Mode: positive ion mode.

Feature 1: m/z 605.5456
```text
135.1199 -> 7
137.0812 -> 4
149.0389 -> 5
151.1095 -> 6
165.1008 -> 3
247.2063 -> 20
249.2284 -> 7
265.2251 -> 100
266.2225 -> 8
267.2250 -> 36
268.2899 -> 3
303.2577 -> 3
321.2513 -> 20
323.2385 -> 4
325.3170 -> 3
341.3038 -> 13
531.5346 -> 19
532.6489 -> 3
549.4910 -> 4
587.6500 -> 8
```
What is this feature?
Tentative composition C39H73O4+. It comes off at 64.6 min.

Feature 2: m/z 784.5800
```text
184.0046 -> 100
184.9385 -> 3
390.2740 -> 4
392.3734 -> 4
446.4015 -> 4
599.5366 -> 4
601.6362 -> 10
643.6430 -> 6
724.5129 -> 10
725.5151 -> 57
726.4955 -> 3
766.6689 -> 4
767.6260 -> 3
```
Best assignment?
Tentative composition C44H83NO8P+. A better scan would help confirm this. It comes off at 64.3 min.

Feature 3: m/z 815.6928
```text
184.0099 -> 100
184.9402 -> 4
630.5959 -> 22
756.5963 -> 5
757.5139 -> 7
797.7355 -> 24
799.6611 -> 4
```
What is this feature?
Tentative composition C47H96N2O6P+. It comes off at 64.9 min.

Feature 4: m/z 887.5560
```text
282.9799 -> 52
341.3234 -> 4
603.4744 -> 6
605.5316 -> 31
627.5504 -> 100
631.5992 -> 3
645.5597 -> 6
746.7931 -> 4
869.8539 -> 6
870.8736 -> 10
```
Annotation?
Ion C45H85NaO13P+, likely [M+Na]+ of C45H85O13P; structure open. Likely class: Glycerophospholipids. A better scan would help confirm this. It comes off at 65.8 min.
Peak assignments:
  645.5597: C38H77O7+
  627.5504: C38H75O6+
  605.5316: C35H73O7+
  282.9799: C5H9NaO10P+

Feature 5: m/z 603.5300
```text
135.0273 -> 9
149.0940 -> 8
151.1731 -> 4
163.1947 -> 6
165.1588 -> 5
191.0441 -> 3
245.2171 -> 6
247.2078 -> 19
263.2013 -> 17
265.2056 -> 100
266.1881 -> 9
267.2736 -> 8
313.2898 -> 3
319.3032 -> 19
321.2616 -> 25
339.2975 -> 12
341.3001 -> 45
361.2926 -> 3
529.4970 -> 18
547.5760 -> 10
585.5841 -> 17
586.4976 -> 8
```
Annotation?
Tentative composition C39H71O4+. It comes off at 64.3 min.

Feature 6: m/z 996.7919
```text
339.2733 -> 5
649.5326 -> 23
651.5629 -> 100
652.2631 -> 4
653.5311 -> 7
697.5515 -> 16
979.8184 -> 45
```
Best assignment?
Tentative composition C65H106NO6+. It comes off at 65.2 min.

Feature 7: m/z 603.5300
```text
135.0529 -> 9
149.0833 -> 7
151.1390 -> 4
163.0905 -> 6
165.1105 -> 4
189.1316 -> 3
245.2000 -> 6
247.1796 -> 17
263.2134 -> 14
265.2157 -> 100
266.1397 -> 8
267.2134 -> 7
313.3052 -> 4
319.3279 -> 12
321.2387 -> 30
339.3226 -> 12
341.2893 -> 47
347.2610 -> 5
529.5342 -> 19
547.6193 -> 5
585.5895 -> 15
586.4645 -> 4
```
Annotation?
Tentative composition C39H71O4+. It comes off at 65.9 min.

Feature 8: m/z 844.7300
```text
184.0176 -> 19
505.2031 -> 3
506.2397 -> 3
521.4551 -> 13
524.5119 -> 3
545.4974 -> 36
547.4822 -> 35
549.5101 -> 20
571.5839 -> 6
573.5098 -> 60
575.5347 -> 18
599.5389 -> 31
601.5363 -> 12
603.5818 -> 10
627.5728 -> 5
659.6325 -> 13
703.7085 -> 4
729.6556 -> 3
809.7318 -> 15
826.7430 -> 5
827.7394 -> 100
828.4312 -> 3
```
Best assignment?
Tentative composition C53H98NO6+. A better scan would help confirm this. It comes off at 65.0 min.

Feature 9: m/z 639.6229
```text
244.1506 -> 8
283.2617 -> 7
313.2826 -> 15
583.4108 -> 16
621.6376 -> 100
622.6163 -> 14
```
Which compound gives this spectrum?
Tentative composition C41H83O4+. A better scan would help confirm this. Much of the strong signal is not assigned to this ion. It comes off at 64.7 min.

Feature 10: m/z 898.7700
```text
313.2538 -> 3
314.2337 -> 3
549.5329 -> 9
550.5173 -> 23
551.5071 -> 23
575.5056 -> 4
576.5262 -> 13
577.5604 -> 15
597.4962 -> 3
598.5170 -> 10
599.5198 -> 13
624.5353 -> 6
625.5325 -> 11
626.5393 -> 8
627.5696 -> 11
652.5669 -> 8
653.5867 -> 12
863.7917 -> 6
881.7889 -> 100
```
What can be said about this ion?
Tentative composition C57H102NO6+. The selected precursor is its M+2 isotope peak. It comes off at 65.9 min.

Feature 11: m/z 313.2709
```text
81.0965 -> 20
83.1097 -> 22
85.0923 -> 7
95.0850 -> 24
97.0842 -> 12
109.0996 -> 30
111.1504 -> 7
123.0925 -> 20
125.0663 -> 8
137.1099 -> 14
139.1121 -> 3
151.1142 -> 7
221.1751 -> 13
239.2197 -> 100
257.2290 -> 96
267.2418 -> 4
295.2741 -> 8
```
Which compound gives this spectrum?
The ion is C19H37O3+. A better scan would help confirm this. Much of the strong signal is not assigned to this ion. It comes off at 64.2 min.

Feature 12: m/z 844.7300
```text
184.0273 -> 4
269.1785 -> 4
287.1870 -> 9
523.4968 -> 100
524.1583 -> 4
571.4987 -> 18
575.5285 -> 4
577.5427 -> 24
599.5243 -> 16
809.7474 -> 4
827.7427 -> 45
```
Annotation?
Tentative composition C53H98NO6+. A better scan would help confirm this. It comes off at 66.0 min.

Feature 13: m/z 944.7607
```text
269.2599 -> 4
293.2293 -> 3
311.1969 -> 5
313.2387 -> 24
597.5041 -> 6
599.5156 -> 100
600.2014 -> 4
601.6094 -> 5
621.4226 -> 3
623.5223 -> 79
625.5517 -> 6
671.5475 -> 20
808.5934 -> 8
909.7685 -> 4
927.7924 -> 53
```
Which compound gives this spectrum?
Tentative composition C61H102NO6+. It comes off at 65.3 min.
Peak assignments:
  625.5517: C42H73O3+
  599.5156: C43H67O+
  597.5041: C36H69O6+
  313.2387: C21H31NO+•

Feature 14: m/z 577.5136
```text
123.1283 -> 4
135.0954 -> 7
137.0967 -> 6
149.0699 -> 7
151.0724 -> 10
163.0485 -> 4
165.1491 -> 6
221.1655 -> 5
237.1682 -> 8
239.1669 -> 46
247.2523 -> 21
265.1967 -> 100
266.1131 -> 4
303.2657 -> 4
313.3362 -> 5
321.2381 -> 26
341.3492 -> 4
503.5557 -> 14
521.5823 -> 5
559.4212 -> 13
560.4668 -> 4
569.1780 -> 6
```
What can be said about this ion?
The ion is C37H69O4+. A better scan would help confirm this. It comes off at 64.1 min.

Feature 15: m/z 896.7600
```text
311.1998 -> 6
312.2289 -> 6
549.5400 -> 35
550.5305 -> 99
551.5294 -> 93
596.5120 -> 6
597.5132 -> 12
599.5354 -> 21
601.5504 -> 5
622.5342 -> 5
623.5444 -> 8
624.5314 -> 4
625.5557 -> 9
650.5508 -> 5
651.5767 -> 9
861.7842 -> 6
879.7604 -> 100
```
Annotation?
Tentative composition C57H102NO6+. A better scan would help confirm this. It comes off at 65.3 min.
Peak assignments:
  879.7604: C57H101NO5+•
  624.5314: C41H70NO3+
  622.5342: C38H72NO5+
  601.5504: C40H73O3+
  599.5354: C40H71O3+
  550.5305: C39H68N+
  312.2289: C21H30NO+

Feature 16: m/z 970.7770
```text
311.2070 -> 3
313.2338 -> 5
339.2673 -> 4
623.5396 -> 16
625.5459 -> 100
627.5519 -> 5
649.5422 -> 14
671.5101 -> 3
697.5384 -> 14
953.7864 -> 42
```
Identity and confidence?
Tentative composition C63H104NO6+. A better scan would help confirm this. It comes off at 65.2 min.

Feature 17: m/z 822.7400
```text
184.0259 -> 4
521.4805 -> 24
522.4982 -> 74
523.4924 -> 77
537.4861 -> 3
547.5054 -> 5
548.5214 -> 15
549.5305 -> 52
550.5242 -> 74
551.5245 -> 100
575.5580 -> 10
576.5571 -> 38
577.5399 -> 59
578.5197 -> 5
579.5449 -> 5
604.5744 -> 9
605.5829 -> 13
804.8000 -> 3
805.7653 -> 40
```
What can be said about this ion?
Tentative composition C51H98NO6+. The selected precursor is its M+2 isotope peak. It comes off at 66.1 min.

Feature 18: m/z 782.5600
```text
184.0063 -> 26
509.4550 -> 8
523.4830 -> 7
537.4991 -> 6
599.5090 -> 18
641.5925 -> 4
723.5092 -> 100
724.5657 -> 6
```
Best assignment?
Tentative composition C44H81NO8P+. A better scan would help confirm this. Much of the strong signal is not assigned to this ion. It comes off at 64.6 min.

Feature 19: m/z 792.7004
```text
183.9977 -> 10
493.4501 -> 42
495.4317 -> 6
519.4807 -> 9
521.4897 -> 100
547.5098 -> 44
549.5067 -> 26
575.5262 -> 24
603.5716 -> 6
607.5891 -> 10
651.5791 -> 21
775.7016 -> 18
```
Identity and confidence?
Tentative composition C49H94NO6+. Likely class: Glycerolipids. A better scan would help confirm this. It comes off at 64.5 min.
Peak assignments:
  775.7016: C49H93NO5+•
  521.4897: C34H65O3+

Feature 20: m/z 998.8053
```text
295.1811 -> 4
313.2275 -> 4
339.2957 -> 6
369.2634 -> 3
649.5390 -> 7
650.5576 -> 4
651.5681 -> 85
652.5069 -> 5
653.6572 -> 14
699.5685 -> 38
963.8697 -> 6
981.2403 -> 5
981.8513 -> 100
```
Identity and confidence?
Tentative composition C65H108NO6+. A better scan would help confirm this. It comes off at 65.8 min.
Peak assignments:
  699.5685: C48H75O3+
  653.6572: C46H85O+
  651.5681: C44H75O3+

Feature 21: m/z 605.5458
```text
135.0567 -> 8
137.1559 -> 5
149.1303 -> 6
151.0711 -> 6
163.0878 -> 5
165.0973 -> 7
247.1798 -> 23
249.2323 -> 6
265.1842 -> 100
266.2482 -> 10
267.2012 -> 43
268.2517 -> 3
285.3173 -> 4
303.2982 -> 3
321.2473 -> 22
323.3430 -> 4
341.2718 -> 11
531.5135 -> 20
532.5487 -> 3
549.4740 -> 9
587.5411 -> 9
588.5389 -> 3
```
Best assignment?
The ion is C39H73O4+. A better scan would help confirm this. It comes off at 65.6 min.

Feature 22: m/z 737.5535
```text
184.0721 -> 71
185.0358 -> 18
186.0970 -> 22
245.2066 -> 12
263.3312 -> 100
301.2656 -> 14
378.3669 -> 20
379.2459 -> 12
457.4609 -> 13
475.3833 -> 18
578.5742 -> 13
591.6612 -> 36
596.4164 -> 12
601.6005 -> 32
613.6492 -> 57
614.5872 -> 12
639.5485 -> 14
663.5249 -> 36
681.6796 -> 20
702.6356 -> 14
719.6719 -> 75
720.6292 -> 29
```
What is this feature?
Tentative composition C42H78N2O6P+. It comes off at 64.9 min.

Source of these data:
Species: Homo sapiens
Instrument: LTQ Orbitrap Velos
Preparation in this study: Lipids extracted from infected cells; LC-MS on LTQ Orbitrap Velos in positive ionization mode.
Time: 0 h post-infection
Dose: MOI 5
Material: cells
Treatment: icSARS-CoV delta ORF6 mutant infection
Method: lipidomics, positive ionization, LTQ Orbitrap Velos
Strain: 2B4
Project: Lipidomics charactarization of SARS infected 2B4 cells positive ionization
Keywords: proteomics
